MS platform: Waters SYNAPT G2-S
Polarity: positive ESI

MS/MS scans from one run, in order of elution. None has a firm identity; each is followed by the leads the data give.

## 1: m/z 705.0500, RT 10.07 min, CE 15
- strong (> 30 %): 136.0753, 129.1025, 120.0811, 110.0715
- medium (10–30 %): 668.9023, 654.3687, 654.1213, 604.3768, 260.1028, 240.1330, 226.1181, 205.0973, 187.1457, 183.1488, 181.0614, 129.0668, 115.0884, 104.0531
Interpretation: Reads as multiply charged ion. This ion alone may not settle the call. The spectrum may be mixed.

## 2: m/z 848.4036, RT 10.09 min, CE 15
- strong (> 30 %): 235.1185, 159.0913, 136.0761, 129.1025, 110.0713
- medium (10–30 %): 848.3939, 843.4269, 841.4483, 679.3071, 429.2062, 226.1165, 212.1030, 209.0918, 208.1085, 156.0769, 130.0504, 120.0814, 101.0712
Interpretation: By mass alone: 159.0913 C10H11N2+, 156.0769 C6H10N3O2+, 136.0761 C8H10NO+, 130.0504 C5H8NO3+, 129.1025 C6H13N2O+, 120.0814 C8H10N+, 110.0713 C5H8N3+, 101.0712 C4H9N2O+. Often a marker: 159.0913 (tryptophan immonium), 136.0761 (tyrosine immonium), 120.0814 (phenylalanine immonium); isomers are possible. No confident formula. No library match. The spectrum may be mixed.

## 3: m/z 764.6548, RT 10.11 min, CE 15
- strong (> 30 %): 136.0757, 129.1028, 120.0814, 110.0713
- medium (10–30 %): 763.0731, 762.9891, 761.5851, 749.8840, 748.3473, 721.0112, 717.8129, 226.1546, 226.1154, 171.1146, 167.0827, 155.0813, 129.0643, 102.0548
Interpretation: By mass alone: 129.1028 C6H13N2O+, 120.0814 C8H10N+, 110.0713 C5H8N3+, 102.0548 C4H8NO2+. Often a marker: 120.0814 (phenylalanine immonium), 110.0713 (histidine immonium); isomers are possible. No confident formula. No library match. The spectrum may be mixed.

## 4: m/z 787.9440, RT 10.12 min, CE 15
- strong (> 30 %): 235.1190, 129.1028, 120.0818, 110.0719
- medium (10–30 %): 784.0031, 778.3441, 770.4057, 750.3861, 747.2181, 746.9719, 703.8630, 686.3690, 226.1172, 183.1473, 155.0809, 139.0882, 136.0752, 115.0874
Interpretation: By mass alone: 129.1028 C6H13N2O+, 115.0874 C5H11N2O+. No confident formula. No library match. The spectrum may be mixed.

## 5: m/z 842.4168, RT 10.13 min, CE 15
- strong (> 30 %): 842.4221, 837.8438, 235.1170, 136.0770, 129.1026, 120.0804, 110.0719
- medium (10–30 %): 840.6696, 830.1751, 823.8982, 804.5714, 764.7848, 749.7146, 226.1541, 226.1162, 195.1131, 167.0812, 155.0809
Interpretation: By mass alone: 129.1026 C6H13N2O+, 120.0804 C8H10N+. Often a marker: 120.0804 (phenylalanine immonium); isomers are possible. No confident formula. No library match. The spectrum may be mixed.

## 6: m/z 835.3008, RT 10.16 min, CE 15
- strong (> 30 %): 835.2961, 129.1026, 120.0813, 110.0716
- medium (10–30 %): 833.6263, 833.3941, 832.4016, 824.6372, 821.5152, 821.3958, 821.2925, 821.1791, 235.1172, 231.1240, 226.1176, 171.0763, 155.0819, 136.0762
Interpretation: By mass alone: 171.0763 C7H11N2O3+, 155.0819 C7H11N2O2+, 136.0762 C8H10NO+, 129.1026 C6H13N2O+, 120.0813 C8H10N+. Often a marker: 136.0762 (tyrosine immonium), 120.0813 (phenylalanine immonium); isomers are possible. No confident formula. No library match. The spectrum may be mixed.

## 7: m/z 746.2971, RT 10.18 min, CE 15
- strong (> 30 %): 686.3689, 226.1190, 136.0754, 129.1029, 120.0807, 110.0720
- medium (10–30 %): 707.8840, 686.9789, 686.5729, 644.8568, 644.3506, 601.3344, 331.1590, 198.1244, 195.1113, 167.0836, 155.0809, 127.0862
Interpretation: By mass alone: 129.1029 C6H13N2O+, 120.0807 C8H10N+. Often a marker: 120.0807 (phenylalanine immonium); isomers are possible. No confident formula. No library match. The spectrum may be mixed.

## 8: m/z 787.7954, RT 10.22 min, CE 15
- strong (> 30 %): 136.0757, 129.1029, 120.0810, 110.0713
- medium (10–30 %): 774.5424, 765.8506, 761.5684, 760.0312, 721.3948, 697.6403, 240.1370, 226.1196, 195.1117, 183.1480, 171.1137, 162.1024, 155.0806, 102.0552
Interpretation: By mass alone: 162.1024 C9H12N3+, 129.1029 C6H13N2O+, 120.0810 C8H10N+, 110.0713 C5H8N3+, 102.0552 C4H8NO2+. Often a marker: 120.0810 (phenylalanine immonium), 110.0713 (histidine immonium); isomers are possible. No confident formula. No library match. The spectrum may be mixed.

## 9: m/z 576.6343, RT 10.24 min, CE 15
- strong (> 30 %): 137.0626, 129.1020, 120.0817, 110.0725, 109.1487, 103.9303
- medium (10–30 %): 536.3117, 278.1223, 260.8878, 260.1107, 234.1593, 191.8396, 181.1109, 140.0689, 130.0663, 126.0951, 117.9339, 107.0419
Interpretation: By mass alone: 120.0817 C8H10N+. Often a marker: 120.0817 (phenylalanine immonium); isomers are possible. No confident formula. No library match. The spectrum may be mixed.

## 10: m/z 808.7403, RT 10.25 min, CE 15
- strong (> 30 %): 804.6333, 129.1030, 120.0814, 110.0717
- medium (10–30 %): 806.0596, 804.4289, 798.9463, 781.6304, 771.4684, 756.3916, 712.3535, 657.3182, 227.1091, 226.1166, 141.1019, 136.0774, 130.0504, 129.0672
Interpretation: By mass alone: 130.0504 C5H8NO3+, 129.1030 C6H13N2O+, 120.0814 C8H10N+. Often a marker: 120.0814 (phenylalanine immonium); isomers are possible. No confident formula. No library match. The spectrum may be mixed.

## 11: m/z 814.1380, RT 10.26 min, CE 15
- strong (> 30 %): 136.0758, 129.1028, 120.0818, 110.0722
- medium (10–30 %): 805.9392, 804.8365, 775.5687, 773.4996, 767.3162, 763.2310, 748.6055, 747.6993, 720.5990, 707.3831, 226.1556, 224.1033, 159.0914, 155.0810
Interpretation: By mass alone: 159.0914 C10H11N2+, 129.1028 C6H13N2O+. Often a marker: 159.0914 (tryptophan immonium); isomers are possible. No confident formula. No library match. The spectrum may be mixed.

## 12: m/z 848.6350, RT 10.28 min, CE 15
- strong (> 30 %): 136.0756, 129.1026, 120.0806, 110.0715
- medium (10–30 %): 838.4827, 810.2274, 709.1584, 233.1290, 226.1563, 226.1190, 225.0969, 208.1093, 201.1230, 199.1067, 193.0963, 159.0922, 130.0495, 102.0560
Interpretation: By mass alone: 159.0922 C10H11N2+, 130.0495 C5H8NO3+, 129.1026 C6H13N2O+, 120.0806 C8H10N+, 110.0715 C5H8N3+. Often a marker: 159.0922 (tryptophan immonium), 120.0806 (phenylalanine immonium), 110.0715 (histidine immonium); isomers are possible. No confident formula. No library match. The spectrum may be mixed.

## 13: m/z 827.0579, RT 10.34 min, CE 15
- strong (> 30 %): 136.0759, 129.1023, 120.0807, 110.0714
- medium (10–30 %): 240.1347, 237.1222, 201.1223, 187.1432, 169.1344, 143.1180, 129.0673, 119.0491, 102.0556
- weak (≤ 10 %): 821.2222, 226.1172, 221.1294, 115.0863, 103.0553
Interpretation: By mass alone: 169.1344 C9H17N2O+, 143.1180 C7H15N2O+, 136.0759 C8H10NO+, 120.0807 C8H10N+, 115.0863 C5H11N2O+, 110.0714 C5H8N3+, 102.0556 C4H8NO2+. Often a marker: 136.0759 (tyrosine immonium), 120.0807 (phenylalanine immonium), 110.0714 (histidine immonium); isomers are possible. No confident formula. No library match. The spectrum may be mixed.

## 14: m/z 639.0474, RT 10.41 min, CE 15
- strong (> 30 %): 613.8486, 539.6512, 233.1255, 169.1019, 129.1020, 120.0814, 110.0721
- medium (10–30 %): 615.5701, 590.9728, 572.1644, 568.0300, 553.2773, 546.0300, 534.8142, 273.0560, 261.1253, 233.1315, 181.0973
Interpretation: By mass alone: 169.1019 C13H13+, 120.0814 C8H10N+. Often a marker: 120.0814 (phenylalanine immonium); isomers are possible. No confident formula. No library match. The spectrum may be mixed.

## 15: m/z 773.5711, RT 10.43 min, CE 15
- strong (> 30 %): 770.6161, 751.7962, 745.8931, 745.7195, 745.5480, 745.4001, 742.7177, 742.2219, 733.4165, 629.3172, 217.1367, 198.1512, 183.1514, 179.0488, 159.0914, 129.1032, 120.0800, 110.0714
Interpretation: By mass alone: 159.0914 C10H11N2+, 129.1032 C6H13N2O+, 110.0714 C5H8N3+. Often a marker: 159.0914 (tryptophan immonium), 110.0714 (histidine immonium); isomers are possible. No confident formula. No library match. The spectrum may be mixed.

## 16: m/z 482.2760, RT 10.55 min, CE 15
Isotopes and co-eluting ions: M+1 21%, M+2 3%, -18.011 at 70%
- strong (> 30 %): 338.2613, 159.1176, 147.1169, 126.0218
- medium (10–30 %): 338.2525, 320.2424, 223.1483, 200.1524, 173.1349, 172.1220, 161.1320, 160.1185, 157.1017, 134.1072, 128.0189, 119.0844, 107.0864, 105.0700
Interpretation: By mass alone: 161.1320 C12H17+, 159.1176 C12H15+, 157.1017 C12H13+, 147.1169 C11H15+, 107.0864 C8H11+, 105.0700 C8H9+. No confident formula. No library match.

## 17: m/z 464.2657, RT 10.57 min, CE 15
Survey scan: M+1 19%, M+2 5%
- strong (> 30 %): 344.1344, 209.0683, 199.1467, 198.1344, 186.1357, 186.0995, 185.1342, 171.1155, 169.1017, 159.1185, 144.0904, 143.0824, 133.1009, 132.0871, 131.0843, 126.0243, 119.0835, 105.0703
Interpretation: By mass alone: 169.1017 C13H13+, 133.1009 C10H13+, 105.0703 C8H9+. No confident formula. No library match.

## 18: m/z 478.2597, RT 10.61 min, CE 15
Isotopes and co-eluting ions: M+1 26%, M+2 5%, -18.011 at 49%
- strong (> 30 %): 353.2471 [C24H33O2+], 335.2361 [C24H31O+], 317.2245, 209.1319 [C16H17+], 157.1015 [C12H13+], 126.0221 [C2H8NO3S+]
- medium (10–30 %): 460.2489, 336.2382, 235.1476 [C18H19+], 227.1424 [C16H19O+], 223.1484 [C17H19+], 199.1474, 197.1328 [C15H17+], 185.1316, 183.1176 [C14H15+], 171.1165 [C13H15+], 169.1014 [C13H13+], 143.0863 [C11H11+]
Interpretation: [M+H-2H2O]+ of C26H43NO7S; probably CC(CCC(=O)NCCS(=O)(=O)O)C1CCC2C3C(O)CC4CC(=O)CCC4(C)C3CC(O)C12C or a near isomer.

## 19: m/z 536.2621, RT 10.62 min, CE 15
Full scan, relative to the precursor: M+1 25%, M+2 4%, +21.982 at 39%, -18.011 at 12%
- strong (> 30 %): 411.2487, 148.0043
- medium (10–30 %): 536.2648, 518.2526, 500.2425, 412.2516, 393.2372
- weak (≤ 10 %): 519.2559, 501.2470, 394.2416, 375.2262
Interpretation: Best ion formula, uncertain: C26H43NNaO7S+. This ion alone may not settle the call.

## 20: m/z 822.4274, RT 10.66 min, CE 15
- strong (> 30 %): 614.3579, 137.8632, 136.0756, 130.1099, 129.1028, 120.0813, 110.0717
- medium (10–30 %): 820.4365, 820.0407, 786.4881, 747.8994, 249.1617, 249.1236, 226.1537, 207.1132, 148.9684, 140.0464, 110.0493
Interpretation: Reads as multiply charged ion. This ion alone may not settle the call. The spectrum may be mixed.

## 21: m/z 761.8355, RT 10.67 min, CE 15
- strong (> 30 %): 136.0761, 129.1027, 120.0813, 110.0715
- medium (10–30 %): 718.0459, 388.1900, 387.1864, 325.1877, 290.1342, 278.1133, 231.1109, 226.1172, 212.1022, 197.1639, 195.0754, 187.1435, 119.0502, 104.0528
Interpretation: By mass alone: 136.0761 C8H10NO+, 129.1027 C6H13N2O+, 120.0813 C8H10N+, 110.0715 C5H8N3+. Often a marker: 136.0761 (tyrosine immonium), 120.0813 (phenylalanine immonium), 110.0715 (histidine immonium); isomers are possible. No confident formula. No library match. The spectrum may be mixed.

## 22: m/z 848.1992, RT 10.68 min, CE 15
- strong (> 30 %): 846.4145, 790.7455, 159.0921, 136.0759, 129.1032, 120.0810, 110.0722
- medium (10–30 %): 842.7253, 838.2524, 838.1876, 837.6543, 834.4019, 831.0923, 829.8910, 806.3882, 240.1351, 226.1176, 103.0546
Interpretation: By mass alone: 159.0921 C10H11N2+, 136.0759 C8H10NO+, 129.1032 C6H13N2O+, 120.0810 C8H10N+, 103.0546 C8H7+. Often a marker: 159.0921 (tryptophan immonium), 136.0759 (tyrosine immonium), 120.0810 (phenylalanine immonium); isomers are possible. No confident formula. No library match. The spectrum may be mixed.

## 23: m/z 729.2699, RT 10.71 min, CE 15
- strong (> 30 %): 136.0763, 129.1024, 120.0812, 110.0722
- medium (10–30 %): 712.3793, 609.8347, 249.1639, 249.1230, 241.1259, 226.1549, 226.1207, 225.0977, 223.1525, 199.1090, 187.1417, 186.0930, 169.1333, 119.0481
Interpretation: By mass alone: 136.0763 C8H10NO+, 129.1024 C6H13N2O+, 120.0812 C8H10N+. Often a marker: 136.0763 (tyrosine immonium), 120.0812 (phenylalanine immonium); isomers are possible. No confident formula. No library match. The spectrum may be mixed.

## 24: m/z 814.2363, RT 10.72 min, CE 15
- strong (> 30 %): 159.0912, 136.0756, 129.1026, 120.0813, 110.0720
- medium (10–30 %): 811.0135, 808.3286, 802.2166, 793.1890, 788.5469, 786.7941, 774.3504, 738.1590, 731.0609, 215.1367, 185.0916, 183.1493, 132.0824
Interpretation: By mass alone: 159.0912 C10H11N2+, 129.1026 C6H13N2O+, 120.0813 C8H10N+. Often a marker: 159.0912 (tryptophan immonium), 120.0813 (phenylalanine immonium); isomers are possible. No confident formula. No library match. The spectrum may be mixed.

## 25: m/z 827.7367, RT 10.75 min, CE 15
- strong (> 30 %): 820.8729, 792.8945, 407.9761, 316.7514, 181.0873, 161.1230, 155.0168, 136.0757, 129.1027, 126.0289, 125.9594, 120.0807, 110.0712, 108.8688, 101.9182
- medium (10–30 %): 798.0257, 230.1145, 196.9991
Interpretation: By mass alone: 129.1027 C6H13N2O+, 120.0807 C8H10N+, 110.0712 C5H8N3+. Often a marker: 120.0807 (phenylalanine immonium), 110.0712 (histidine immonium); isomers are possible. No confident formula. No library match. The spectrum may be mixed.
